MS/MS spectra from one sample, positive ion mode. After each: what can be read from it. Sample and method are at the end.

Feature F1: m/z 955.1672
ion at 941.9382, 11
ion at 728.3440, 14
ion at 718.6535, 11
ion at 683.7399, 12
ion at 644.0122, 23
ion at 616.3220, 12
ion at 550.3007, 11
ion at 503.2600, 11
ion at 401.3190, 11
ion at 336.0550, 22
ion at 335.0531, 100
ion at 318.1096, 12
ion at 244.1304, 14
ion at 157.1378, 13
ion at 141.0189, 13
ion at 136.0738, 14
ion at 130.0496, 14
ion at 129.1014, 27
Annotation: Small ions: 141.0189 C6H5O4+, 130.0496 C5H8NO3+. Retention time: 4.8 min.

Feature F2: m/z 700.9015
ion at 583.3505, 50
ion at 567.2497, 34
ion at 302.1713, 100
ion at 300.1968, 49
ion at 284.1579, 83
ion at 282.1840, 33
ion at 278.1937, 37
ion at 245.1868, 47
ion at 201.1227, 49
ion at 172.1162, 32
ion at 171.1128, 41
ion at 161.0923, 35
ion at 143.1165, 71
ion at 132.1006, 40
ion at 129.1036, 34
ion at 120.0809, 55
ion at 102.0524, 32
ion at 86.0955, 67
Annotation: Small ions: 120.0809 C8H10N+, 86.0955 C5H12N+. Retention time: 4.7 min.

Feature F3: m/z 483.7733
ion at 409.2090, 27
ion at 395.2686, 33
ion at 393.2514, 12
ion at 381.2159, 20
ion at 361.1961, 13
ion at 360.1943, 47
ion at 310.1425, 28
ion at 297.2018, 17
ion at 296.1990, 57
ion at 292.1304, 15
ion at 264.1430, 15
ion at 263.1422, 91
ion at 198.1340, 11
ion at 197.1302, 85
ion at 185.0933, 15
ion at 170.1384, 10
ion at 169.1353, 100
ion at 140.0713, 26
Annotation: Small ions: 140.0713 C7H10NO2+. Retention time: 4.3 min.

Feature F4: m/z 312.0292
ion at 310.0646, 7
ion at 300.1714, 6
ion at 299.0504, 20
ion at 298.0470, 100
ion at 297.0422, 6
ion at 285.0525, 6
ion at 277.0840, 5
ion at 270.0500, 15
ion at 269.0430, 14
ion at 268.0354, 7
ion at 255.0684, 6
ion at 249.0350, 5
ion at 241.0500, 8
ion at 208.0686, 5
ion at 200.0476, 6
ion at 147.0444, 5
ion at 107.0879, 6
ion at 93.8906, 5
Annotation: The ion is C14H11NNaO4S+. This ion alone may not settle the call. Some main peaks are unassigned, so the spectrum may be mixed. Retention time: 4.6 min.

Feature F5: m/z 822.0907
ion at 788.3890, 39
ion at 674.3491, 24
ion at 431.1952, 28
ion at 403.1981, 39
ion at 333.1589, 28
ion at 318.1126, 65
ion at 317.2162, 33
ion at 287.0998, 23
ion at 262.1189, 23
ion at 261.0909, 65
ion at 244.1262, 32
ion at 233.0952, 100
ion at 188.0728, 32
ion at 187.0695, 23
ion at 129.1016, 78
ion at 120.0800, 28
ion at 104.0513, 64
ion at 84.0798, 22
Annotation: Small ions: 120.0800 C8H10N+, 84.0798 C5H10N+. Retention time: 4.6 min.

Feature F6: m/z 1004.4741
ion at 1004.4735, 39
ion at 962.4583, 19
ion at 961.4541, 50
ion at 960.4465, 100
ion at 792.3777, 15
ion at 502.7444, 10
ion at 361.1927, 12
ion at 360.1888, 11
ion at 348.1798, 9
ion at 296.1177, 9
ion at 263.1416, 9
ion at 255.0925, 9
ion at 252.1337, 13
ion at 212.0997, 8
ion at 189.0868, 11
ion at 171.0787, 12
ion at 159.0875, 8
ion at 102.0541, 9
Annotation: Small ions: 102.0541 C4H8NO2+. Retention time: 4.3 min.

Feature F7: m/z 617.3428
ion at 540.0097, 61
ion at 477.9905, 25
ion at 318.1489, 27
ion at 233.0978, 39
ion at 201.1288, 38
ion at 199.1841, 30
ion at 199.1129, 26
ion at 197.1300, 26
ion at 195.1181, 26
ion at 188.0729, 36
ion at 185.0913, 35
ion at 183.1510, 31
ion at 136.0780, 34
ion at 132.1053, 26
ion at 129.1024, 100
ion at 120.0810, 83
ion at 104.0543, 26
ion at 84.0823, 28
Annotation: Small ions: 129.1024 C6H13N2O+, 120.0810 C8H10N+. Retention time: 4.2 min.

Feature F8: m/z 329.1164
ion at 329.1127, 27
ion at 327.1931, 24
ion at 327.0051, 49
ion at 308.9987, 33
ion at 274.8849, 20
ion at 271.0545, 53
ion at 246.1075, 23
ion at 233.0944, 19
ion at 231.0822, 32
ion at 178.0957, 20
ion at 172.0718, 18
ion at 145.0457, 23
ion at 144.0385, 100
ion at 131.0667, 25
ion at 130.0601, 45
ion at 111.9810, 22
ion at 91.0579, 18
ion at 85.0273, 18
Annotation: No confident match or formula. Retention time: 4.4 min.

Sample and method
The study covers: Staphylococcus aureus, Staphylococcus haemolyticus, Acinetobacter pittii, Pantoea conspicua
Mass spectrometer: maXis
Preparation in this study: 50% MeOH extraction of bacterial isolates; C18 reversed-phase UHPLC, Bruker maXis Impact QTOF, positive mode LC-MS/MS, 5 uL injection.
Run details: extract: 50% methanol; material: bacterial isolate extract; method: C18 reversed phase, positive mode, maXis Impact
Study: Metabolome vs Metagenome Project
